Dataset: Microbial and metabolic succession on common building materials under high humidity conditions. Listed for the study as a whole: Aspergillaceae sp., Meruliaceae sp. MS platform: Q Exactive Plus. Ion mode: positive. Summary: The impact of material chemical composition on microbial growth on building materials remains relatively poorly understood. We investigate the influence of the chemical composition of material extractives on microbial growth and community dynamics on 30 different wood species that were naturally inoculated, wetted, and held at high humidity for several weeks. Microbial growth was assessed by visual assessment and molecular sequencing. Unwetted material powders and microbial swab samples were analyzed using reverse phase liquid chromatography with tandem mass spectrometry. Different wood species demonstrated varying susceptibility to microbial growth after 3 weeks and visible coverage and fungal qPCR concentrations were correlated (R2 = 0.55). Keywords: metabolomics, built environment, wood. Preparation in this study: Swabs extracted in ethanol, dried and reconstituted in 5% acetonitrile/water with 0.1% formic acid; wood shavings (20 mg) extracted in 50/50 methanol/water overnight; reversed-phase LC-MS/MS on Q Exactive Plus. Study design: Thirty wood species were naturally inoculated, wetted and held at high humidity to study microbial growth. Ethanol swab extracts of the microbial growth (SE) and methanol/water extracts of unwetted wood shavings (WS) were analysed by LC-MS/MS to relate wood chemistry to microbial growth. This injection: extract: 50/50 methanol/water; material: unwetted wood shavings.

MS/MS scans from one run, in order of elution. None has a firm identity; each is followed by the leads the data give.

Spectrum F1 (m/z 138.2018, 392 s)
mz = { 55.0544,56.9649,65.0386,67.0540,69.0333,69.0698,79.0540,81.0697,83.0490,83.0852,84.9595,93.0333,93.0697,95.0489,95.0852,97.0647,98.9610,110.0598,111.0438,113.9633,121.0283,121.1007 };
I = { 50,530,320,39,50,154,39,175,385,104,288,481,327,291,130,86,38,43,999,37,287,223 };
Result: No confident formula. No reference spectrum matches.

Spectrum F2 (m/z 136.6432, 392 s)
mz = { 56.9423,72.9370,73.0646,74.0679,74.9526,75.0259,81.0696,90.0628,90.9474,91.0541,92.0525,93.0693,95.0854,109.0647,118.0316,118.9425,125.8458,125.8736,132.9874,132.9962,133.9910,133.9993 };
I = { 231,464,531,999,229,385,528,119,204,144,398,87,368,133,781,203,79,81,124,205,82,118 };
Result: No confident formula. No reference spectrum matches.

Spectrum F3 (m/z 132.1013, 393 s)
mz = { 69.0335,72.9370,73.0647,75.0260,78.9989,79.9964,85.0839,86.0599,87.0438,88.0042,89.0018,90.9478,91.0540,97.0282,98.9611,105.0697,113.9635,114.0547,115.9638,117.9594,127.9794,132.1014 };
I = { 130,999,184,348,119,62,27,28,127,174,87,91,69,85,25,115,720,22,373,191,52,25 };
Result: Ion formula probably C6H14NO2+. The call may need more than this one scan. Much of the strong signal is not assigned to this ion.

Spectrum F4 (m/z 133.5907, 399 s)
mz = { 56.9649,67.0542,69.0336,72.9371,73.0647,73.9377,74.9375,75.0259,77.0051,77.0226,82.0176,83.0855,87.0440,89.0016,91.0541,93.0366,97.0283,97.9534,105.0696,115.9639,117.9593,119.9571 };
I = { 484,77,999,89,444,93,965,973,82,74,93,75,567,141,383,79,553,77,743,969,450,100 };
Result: No confident formula. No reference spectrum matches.

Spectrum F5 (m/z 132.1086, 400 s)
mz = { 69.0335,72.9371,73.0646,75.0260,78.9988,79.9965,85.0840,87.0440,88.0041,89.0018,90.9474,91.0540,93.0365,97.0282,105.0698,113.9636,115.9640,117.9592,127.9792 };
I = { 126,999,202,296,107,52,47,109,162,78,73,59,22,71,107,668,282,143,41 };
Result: No confident formula. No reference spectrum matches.

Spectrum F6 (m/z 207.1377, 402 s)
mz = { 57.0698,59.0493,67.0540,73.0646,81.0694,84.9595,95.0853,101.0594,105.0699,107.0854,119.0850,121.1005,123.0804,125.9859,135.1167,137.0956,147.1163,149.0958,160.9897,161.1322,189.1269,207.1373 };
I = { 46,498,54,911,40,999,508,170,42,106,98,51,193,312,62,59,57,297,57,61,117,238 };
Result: C13H19O2+; most likely C13H18O2 as [M+H]+. No structure assigned.
Fragment ions: m/z 57.0698 C4H9+; m/z 59.0493 C3H7O+; m/z 67.0540 C5H7+; m/z 73.0646 C4H9O+; m/z 95.0853 C7H11+; m/z 101.0594 C5H9O2+; m/z 105.0699 C8H9+; m/z 107.0854 C8H11+; m/z 119.0850 C9H11+; m/z 121.1005 C9H13+; m/z 123.0804 C8H11O+; m/z 135.1167 C10H15+; m/z 137.0956 C9H13O+; m/z 147.1163 C11H15+; m/z 149.0958 C10H13O+; m/z 161.1322 C12H17+; m/z 189.1269 C13H17O+; m/z 207.1373 C13H19O2+ precursor

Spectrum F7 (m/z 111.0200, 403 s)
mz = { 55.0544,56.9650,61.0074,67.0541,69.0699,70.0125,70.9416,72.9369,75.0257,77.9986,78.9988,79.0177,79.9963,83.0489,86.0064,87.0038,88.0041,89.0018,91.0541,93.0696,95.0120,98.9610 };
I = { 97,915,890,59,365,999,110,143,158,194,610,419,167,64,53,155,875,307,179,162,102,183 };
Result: No confident formula. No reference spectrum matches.

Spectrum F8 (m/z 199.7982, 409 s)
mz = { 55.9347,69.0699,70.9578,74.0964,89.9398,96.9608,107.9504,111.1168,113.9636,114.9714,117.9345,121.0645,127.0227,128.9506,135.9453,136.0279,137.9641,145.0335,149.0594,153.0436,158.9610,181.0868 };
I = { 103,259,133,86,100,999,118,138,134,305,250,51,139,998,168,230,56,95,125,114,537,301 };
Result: No confident formula. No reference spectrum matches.

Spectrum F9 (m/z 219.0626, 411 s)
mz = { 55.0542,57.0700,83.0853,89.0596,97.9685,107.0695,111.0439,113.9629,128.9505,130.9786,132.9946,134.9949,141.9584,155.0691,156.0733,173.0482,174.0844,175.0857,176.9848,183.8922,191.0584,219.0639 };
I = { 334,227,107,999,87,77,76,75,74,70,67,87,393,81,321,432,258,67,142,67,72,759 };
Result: Tentatively beta-Hydroxypropiovanillone, COc1cc(C(=O)CCO)ccc1O (C10H12O4, [M+Na]+). This ion alone may not settle the call.
Fragment ions: m/z 55.0542 C4H7+; m/z 57.0700 C4H9+; m/z 83.0853 C6H11+; m/z 89.0596 C4H9O2+; m/z 111.0439 C6H7O2+; m/z 155.0691 C8H11O3+; m/z 219.0639 C10H12NaO4+ precursor

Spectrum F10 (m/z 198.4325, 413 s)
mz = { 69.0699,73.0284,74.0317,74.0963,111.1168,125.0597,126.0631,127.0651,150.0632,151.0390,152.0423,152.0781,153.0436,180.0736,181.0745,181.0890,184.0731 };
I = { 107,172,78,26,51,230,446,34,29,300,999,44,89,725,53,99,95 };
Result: No confident formula. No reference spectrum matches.

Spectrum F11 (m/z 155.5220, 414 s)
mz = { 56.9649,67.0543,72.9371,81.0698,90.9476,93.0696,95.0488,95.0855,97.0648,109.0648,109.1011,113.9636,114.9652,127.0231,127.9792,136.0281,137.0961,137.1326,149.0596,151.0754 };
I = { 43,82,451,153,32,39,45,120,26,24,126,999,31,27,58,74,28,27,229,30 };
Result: No confident formula. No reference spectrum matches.

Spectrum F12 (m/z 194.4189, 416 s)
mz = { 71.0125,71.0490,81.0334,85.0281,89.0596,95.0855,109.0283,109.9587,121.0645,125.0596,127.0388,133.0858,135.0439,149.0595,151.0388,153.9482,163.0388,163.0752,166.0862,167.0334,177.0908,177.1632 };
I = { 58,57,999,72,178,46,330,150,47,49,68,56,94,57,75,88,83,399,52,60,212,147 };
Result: No confident formula. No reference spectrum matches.

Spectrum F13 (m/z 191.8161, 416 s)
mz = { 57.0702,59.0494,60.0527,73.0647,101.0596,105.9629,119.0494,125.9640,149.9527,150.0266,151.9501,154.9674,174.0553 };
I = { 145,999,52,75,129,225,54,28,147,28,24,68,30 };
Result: No confident formula. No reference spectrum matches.

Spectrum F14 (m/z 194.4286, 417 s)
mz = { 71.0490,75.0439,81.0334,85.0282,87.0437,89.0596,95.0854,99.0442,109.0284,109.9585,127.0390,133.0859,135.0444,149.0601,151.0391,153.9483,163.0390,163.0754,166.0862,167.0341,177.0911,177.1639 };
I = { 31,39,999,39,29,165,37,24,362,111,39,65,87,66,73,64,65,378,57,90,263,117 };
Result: No confident formula. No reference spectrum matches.

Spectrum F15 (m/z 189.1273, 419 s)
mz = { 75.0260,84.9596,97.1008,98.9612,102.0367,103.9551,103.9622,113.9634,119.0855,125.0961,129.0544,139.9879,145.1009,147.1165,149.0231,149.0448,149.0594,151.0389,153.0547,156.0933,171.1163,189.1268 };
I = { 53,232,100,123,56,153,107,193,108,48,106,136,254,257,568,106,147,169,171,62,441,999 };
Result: Ion formula probably C13H17O+. Much of the strong signal is not assigned to this ion.

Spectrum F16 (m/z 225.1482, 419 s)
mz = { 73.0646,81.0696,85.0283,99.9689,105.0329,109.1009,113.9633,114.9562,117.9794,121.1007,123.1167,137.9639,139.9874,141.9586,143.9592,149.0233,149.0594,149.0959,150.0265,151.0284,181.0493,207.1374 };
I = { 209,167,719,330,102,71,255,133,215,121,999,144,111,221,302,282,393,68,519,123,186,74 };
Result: The ion is C13H21O3+. Much of the strong signal is not assigned to this ion.

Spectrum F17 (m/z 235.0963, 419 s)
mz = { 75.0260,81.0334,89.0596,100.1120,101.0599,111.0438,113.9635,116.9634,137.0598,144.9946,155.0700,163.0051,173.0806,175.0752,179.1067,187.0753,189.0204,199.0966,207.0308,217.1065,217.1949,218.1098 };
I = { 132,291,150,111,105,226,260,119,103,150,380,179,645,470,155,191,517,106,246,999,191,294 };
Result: C13H15O4+; most likely C13H14O4 as [M+H]+. No structure assigned.

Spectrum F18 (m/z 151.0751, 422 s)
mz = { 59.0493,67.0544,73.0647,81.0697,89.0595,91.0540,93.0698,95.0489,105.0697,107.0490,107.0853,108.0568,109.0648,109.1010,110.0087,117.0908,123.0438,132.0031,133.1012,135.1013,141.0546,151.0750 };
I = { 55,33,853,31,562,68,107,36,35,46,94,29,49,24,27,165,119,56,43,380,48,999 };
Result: The ion is C9H11O2+.

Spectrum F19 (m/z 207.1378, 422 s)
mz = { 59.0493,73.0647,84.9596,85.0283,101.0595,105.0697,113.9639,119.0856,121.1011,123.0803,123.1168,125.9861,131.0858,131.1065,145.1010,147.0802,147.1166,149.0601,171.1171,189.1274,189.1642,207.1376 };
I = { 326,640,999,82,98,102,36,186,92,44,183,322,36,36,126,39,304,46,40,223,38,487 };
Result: C13H19O2+; most likely C13H18O2 as [M+H]+. No structure assigned.
Fragment ions: m/z 59.0493 C3H7O+; m/z 73.0647 C4H9O+; m/z 85.0283 C4H5O2+; m/z 101.0595 C5H9O2+; m/z 105.0697 C8H9+; m/z 119.0856 C9H11+; m/z 121.1011 C9H13+; m/z 123.0803 C8H11O+; m/z 123.1168 C9H15+; m/z 145.1010 C11H13+; m/z 147.1166 C11H15+; m/z 149.0601 C9H9O2+; m/z 171.1171 C13H15+; m/z 189.1274 C13H17O+; m/z 207.1376 C13H19O2+ precursor

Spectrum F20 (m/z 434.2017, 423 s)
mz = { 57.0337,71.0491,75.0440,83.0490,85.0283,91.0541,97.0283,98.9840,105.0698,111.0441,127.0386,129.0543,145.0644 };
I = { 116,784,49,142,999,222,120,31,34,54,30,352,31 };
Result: Tentatively CC1OC(OC2C(OCc3ccccc3)OC(CO)C(O)C2O)C(O)C(O)C1O or a related isomer (C19H28O10, [M+NH4]+).
Structure candidates for C19H28O10 [M+NH4]+, most likely first: hydrangeifolin I, CC1OC(OCC2OC(OCc3ccccc3)C(O)C(O)C2O)C(O)C(O)C1O: 15%; CC1OC(OC2C(OCc3ccccc3)OC(CO)C(O)C2O)C(O)C(O)C1O: 12%; none of these: 73%
Fragment ions: m/z 57.0337 C3H5O+; m/z 71.0491 C4H7O+; m/z 75.0440 C3H7O2+; m/z 83.0490 C5H7O+; m/z 85.0283 C4H5O2+; m/z 91.0541 C7H7+; m/z 97.0283 C5H5O2+; m/z 111.0441 C6H7O2+; m/z 129.0543 C6H9O3+

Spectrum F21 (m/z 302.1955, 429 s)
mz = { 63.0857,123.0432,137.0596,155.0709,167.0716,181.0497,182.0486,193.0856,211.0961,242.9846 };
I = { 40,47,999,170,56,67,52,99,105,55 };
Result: Ion formula probably C15H28NO5+.
Fragment ions: m/z 123.0432 C7H7O2+; m/z 137.0596 C8H9O2+; m/z 155.0709 C8H11O3+

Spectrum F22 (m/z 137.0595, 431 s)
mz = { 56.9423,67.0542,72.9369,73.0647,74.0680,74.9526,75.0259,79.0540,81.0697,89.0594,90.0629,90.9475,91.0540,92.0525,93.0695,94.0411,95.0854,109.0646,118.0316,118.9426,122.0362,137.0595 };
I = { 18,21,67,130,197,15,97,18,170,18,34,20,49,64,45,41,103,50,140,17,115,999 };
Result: The ion is C8H9O2+. Possibly formed in the source.
